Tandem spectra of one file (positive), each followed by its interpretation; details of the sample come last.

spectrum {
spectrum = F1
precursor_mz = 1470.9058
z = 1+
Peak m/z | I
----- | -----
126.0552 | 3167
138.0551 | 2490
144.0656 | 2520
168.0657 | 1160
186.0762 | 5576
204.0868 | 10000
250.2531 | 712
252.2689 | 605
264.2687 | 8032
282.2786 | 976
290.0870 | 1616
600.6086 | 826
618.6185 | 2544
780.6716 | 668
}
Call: Low-mass fragments fit 144.0656 C6H10NO3+, 126.0552 C6H8NO2+. No confident formula. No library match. RT 11.3 min.

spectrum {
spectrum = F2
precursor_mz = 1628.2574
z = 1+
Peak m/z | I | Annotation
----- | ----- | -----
125.0001 | 377 | 
184.0734 | 10000 | C5H15NO4P+
814.6323 | 924 | 
}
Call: Lipid PC 38:2 (C46H88NO8P, [2M+H]+); chains and positions are not fixed. This ion alone may not settle the call. (p = 0.91). RT 11.3 min.

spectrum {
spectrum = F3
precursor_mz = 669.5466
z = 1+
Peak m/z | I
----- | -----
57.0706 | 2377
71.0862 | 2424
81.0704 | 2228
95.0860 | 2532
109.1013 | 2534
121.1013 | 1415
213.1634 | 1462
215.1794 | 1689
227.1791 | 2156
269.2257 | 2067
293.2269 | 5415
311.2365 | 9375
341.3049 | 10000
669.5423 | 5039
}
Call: Low-mass fragments fit 121.1013 C9H13+, 109.1013 C8H13+, 95.0860 C7H11+, 81.0704 C6H9+, 71.0862 C5H11+, 57.0706 C4H9+. No confident formula. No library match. RT 11.4 min.

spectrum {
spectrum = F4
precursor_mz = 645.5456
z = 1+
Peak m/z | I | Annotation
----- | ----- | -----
57.0706 | 2205 | C4H9+
71.0861 | 2122 | C5H11+
81.0704 | 1683 | C6H9+
95.0861 | 1918 | C7H11+
133.1013 | 2242 | C10H13+
171.1165 | 1643 | C13H15+
175.1482 | 2207 | C13H19+
185.1316 | 1683 | 
189.1635 | 3293 | C14H21+
203.1793 | 5283 | C15H23+
259.2427 | 2185 | C19H31+
269.2260 | 6538 | 
287.2368 | 10000 | 
341.3050 | 7964 | C21H41O3+
}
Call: Ion formula C41H73O5+; adduct and structure open. Likely class: Glycerolipids. (p = 1.00). RT 11.6 min.

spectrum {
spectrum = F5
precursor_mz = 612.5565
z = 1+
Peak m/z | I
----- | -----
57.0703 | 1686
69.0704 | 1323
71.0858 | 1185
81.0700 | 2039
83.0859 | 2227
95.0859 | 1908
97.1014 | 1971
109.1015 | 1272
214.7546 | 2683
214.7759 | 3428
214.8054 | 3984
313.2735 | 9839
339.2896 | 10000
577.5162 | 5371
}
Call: Likely formula C37H70O5 ([M+NH4]+, ion C37H74NO5+). RT 11.7 min.

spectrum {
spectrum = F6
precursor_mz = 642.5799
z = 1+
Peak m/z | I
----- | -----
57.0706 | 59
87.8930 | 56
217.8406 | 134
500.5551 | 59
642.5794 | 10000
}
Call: Likely inorganic or metal-containing ion. (p = 0.65). RT 11.9 min.

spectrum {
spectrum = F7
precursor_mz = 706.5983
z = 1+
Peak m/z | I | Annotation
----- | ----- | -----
60.9989 | 1882 | 
67.0547 | 2046 | C5H7+
71.0498 | 5239 | C4H7O+
71.0860 | 2061 | C5H11+
81.0703 | 3574 | C6H9+
83.0859 | 1726 | C6H11+
95.0858 | 5117 | C7H11+
97.1014 | 1707 | C7H13+
109.1007 | 1879 | C8H13+
263.2371 | 1946 | C18H31O+
407.3160 | 10000 | C25H43O4+
409.3300 | 9058 | 
580.3642 | 1982 | 
601.5201 | 4783 | C39H69O4+ (loss of C4H11NO2)
}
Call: Likely formula C43H76O6 ([M+NH4]+, ion C43H80NO6+). Likely class: Glycerolipids. (p = 0.89). RT 12.0 min.

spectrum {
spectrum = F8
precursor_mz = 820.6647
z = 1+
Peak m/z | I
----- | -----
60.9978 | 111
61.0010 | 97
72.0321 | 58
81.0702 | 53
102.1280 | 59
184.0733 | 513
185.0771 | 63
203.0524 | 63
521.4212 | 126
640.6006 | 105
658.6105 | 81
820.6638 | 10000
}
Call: Low-mass fragments fit 102.1280 C6H16N+, 81.0702 C6H9+. No confident formula. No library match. RT 12.2 min.

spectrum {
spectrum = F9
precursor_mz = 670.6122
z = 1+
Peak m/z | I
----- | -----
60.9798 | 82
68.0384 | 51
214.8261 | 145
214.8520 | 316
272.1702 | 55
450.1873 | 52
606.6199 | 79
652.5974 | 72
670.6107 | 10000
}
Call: Ion formula C42H81NNaO3+; adduct and structure open. This ion alone may not settle the call. RT 12.3 min.

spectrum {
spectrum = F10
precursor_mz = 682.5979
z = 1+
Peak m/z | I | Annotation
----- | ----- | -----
57.0705 | 1807 | C4H9+
69.0704 | 1639 | C5H9+
71.0499 | 3657 | C4H7O+
81.0702 | 1781 | C6H9+
83.0857 | 1373 | C6H11+
95.0859 | 2474 | C7H11+
97.1017 | 1351 | C7H13+
109.1013 | 1370 | C8H13+
214.9178 | 1654 | 
214.9408 | 3364 | 
265.2513 | 1247 | 
383.3155 | 8467 | C23H43O4+
409.3297 | 10000 | 
577.5188 | 5610 | 
}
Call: Ion formula C41H80NO6+; adduct and structure open. Likely class: Glycerolipids. (p = 0.99). RT 12.5 min.

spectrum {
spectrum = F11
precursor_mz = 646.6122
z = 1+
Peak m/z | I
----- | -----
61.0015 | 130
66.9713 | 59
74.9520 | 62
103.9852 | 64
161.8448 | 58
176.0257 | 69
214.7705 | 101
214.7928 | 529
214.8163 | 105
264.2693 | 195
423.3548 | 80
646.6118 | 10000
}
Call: Ion formula C40H81NNaO3+; adduct and structure open. This ion alone may not settle the call. RT 12.6 min.

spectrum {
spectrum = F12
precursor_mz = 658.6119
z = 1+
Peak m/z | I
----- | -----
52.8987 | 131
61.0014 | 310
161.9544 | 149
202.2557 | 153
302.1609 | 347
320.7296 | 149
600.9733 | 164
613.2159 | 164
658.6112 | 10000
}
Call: Ion formula C41H81NNaO3+; adduct and structure open. This ion alone may not settle the call. RT 12.8 min.

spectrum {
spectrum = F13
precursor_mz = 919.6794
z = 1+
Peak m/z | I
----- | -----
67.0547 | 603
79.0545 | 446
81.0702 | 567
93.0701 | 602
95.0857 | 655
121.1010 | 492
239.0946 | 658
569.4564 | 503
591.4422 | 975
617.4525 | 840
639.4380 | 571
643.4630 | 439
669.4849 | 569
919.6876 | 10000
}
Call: Low-mass fragments fit 121.1010 C9H13+, 95.0857 C7H11+, 93.0701 C7H9+, 81.0702 C6H9+, 79.0545 C6H7+, 67.0547 C5H7+. No confident formula. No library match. RT 12.8 min.

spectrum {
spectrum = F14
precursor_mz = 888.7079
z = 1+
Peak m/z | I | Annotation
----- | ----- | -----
67.0549 | 8184 | C5H7+
79.0547 | 4771 | C6H7+
81.0704 | 10000 | C6H9+
91.0548 | 6157 | C7H7+
93.0703 | 6685 | C7H9+
95.0859 | 9702 | C7H11+
105.0700 | 3540 | C8H9+
107.0857 | 4644 | C8H11+
109.1013 | 4116 | C8H13+
119.0857 | 4612 | C9H11+
121.1012 | 4556 | C9H13+
133.1009 | 4263 | C10H13+
337.2726 | 3401 | 
575.5007 | 3950 | 
}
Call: Likely formula C57H90O6 ([M+NH4]+, ion C57H94NO6+). Likely class: Glycerolipids. (p = 0.85). RT 12.8 min.

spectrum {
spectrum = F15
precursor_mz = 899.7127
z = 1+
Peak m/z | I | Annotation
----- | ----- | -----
67.0549 | 6284 | C5H7+
81.0704 | 10000 | C6H9+
91.0547 | 3418 | C7H7+
93.0704 | 5610 | C7H9+
95.0860 | 8696 | C7H11+
107.0862 | 4189 | C8H11+
109.1016 | 4790 | C8H13+
121.1013 | 4695 | C9H13+
201.1638 | 4802 | C15H21+
267.2101 | 4141 | 
285.2209 | 7910 | 
337.2738 | 3462 | C21H37O3+
597.4858 | 3562 | 
899.7117 | 5898 | C59H95O6+ precursor
}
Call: Best ion formula, uncertain: C59H95O6+. RT 13.0 min.

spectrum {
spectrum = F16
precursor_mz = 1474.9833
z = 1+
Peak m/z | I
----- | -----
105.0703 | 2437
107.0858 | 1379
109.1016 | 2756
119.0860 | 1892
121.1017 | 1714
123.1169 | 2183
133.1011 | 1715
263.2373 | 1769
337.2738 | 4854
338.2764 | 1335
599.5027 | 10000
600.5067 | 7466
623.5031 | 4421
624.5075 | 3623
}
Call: Ion formula C81H144NaO17P2+; adduct and structure open. What was isolated is the M+1 isotope of that ion. RT 13.2 min.

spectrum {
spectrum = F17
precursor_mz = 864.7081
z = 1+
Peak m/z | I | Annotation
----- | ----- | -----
67.0548 | 8091 | C5H7+
71.0861 | 3284 | C5H11+
81.0704 | 10000 | C6H9+
91.0546 | 6030 | C7H7+
93.0701 | 3777 | C7H9+
95.0860 | 6948 | C7H11+
105.0701 | 3223 | C8H9+
107.0858 | 3762 | C8H11+
109.1013 | 3823 | C8H13+
119.0858 | 5439 | C9H11+
123.1170 | 3879 | C9H15+
313.2728 | 6475 | 
519.4397 | 7451 | 
623.5031 | 5767 | 
}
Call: Best ion formula, uncertain: C55H94NO6+. RT 13.2 min.

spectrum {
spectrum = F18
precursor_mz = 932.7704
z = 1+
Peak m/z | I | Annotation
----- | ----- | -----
67.0547 | 4690 | C5H7+
69.0704 | 1903 | C5H9+
81.0704 | 5186 | C6H9+
83.0860 | 1597 | C6H11+
91.0544 | 2079 | C7H7+
93.0705 | 2406 | C7H9+
95.0859 | 4690 | C7H11+
107.0855 | 1573 | C8H11+
109.1016 | 2404 | C8H13+
119.0856 | 1636 | C9H11+
121.1012 | 2510 | C9H13+
135.1165 | 1804 | C10H15+
587.5030 | 10000 | 
647.4992 | 1749 | 
}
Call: Ion formula C60H102NO6+; adduct and structure open. Likely class: Glycerolipids. (p = 0.99). RT 13.6 min.

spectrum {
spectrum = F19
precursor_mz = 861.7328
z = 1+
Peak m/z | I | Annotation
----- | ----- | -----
67.0549 | 7368 | C5H7+
69.0705 | 3225 | C5H9+
79.0550 | 2761 | C6H7+
81.0705 | 9150 | C6H9+
83.0863 | 3015 | C6H11+
93.0705 | 3674 | C7H9+
95.0860 | 10000 | C7H11+
109.1017 | 4814 | C8H13+
121.1014 | 4006 | C9H13+
123.1170 | 2993 | C9H15+
135.1171 | 2457 | C10H15+
261.2213 | 5151 | C18H29O+
525.4653 | 4573 | C34H62NaO2+
861.7322 | 8325 | C55H98NaO5+ precursor
}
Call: Best ion formula, uncertain: C55H98NaO5+. This ion alone may not settle the call. (p = 0.87). RT 13.8 min.

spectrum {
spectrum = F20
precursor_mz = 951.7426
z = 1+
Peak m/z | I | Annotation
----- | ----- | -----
67.0550 | 1781 | C5H7+
69.0705 | 994 | C5H9+
79.0548 | 1076 | C6H7+
81.0705 | 2201 | C6H9+
91.0550 | 1123 | C7H7+
93.0704 | 1111 | C7H9+
95.0862 | 2150 | C7H11+
109.1017 | 891 | C8H13+
214.9860 | 895 | 
601.5148 | 1534 | 
623.4971 | 1707 | 
653.5428 | 900 | 
669.4877 | 969 | 
951.7432 | 10000 | C61H100NaO6+ precursor
}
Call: Best ion formula, uncertain: C61H100NaO6+. The spectrum may be mixed. RT 13.9 min.

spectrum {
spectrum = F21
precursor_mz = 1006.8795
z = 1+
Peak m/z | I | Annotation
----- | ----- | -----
85.1016 | 267 | 
102.1281 | 10000 | C6H16N+
214.8963 | 702 | 
214.9198 | 481 | 
}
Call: Best ion formula, uncertain: C65H116NO6+. (p = 0.78). RT 13.9 min.

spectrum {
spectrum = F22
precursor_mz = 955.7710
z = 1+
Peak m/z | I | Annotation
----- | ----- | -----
67.0549 | 315 | C5H7+
69.0704 | 238 | C5H9+
81.0704 | 538 | C6H9+
93.0706 | 238 | C7H9+
95.0859 | 466 | C7H11+
109.1018 | 250 | C8H13+
597.4877 | 219 | 
601.5206 | 336 | 
623.5018 | 649 | C39H68NaO4+
651.5339 | 260 | C41H72NaO4+
673.5154 | 978 | 
675.5272 | 829 | 
699.5305 | 219 | 
955.7709 | 10000 | C61H104NaO6+ precursor
}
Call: Ion formula C61H104NaO6+; adduct and structure open. Likely class: Glycerolipids. (p = 0.92). RT 14.2 min.

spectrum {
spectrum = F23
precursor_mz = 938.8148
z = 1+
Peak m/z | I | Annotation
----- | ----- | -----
67.0548 | 5371 | C5H7+
79.0550 | 3088 | C6H7+
81.0703 | 9463 | C6H9+
83.0862 | 4329 | C6H11+
91.0549 | 2991 | C7H7+
93.0706 | 3423 | C7H9+
95.0860 | 10000 | C7H11+
97.1018 | 2844 | C7H13+
107.0860 | 3870 | C8H11+
109.1016 | 4614 | C8H13+
121.1017 | 3691 | C9H13+
592.5368 | 3057 | 
615.5356 | 3962 | C40H71O4+
641.5516 | 4680 | C42H73O4+
}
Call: Likely formula C60H104O6 ([M+NH4]+, ion C60H108NO6+). Likely class: Glycerolipids. (p = 0.85). RT 14.3 min.

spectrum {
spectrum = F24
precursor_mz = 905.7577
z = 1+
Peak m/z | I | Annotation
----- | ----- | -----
67.0548 | 375 | C5H7+
81.0705 | 600 | C6H9+
95.0859 | 503 | C7H11+
97.1015 | 228 | C7H13+
109.1014 | 272 | C8H13+
599.5037 | 440 | 
601.5200 | 507 | 
603.5335 | 553 | C37H72NaO4+
621.4896 | 501 | C39H66NaO4+
623.5024 | 1088 | C39H68NaO4+
625.5162 | 1044 | 
627.5318 | 208 | 
649.5177 | 332 | C41H70NaO4+
905.7567 | 10000 | C57H102NaO6+ precursor
}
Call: Best ion formula, uncertain: C57H102NaO6+. RT 14.5 min.

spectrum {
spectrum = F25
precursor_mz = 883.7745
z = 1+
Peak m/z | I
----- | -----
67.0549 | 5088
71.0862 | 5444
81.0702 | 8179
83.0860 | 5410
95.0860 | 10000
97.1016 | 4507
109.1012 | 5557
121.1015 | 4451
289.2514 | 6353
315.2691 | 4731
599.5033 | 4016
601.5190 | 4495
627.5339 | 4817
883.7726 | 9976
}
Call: Low-mass fragments fit 121.1015 C9H13+, 109.1012 C8H13+, 97.1016 C7H13+, 95.0860 C7H11+, 83.0860 C6H11+, 81.0702 C6H9+, 71.0862 C5H11+, 67.0549 C5H7+. No confident formula. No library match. RT 14.5 min.

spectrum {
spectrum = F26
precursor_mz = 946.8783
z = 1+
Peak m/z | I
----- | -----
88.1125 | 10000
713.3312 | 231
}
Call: Best ion formula, uncertain: C60H116NO6+. A better scan would help confirm this. (p = 0.82). RT 14.7 min.

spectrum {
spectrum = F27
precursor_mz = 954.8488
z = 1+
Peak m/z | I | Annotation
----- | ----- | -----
67.0549 | 6226 | C5H7+
71.0862 | 3767 | C5H11+
79.0547 | 3899 | C6H7+
81.0704 | 9878 | C6H9+
83.0861 | 4644 | C6H11+
93.0702 | 3523 | C7H9+
95.0861 | 10000 | C7H11+
97.1017 | 4004 | C7H13+
109.1016 | 4832 | C8H13+
121.1015 | 5005 | C9H13+
135.1169 | 3748 | C10H15+
631.5679 | 5151 | C41H75O4+
655.5646 | 6323 | 
657.5812 | 7998 | 
}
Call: Best ion formula, uncertain: C61H112NO6+. (p = 0.81). RT 14.8 min.

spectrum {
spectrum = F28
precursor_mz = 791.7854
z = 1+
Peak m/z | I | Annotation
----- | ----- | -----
55.0549 | 3140 | C4H7+
57.0706 | 9326 | C4H9+
69.0706 | 5703 | C5H9+
71.0861 | 8672 | C5H11+
81.0704 | 2507 | C6H9+
83.0860 | 6963 | C6H11+
85.1017 | 5405 | C6H13+
95.0859 | 5552 | C7H11+
97.1015 | 10000 | C7H13+
109.1016 | 2747 | C8H13+
111.1172 | 5527 | C8H15+
125.1326 | 2408 | C9H17+
257.2470 | 8042 | 
285.2787 | 8345 | C18H37O2+
}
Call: Best ion formula, uncertain: C52H103O4+. (p = 0.56). RT 15.3 min.

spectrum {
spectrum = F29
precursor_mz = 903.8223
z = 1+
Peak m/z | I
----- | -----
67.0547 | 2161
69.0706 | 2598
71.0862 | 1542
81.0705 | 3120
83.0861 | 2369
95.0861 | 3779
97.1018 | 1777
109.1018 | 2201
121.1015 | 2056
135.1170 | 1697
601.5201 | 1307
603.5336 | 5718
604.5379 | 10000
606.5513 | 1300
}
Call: Ion formula C57H108NO6+; adduct and structure open. Likely class: Glycerolipids. What was isolated is the M+1 isotope of that ion. (p = 0.98). RT 16.3 min.

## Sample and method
Organism or sample type: Mus musculus
Acquired on: Thermo Q Exactive HF-X Orbitrap
Study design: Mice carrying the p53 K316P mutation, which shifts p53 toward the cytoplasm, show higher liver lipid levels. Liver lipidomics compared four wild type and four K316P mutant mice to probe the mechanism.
This injection: extract: water/methanol/MTBE liquid-liquid partition; genotype: wild type; method: reversed phase C18 lipidomics, positive/negative switching; material: liver; strain: C57BL/6J
Dataset: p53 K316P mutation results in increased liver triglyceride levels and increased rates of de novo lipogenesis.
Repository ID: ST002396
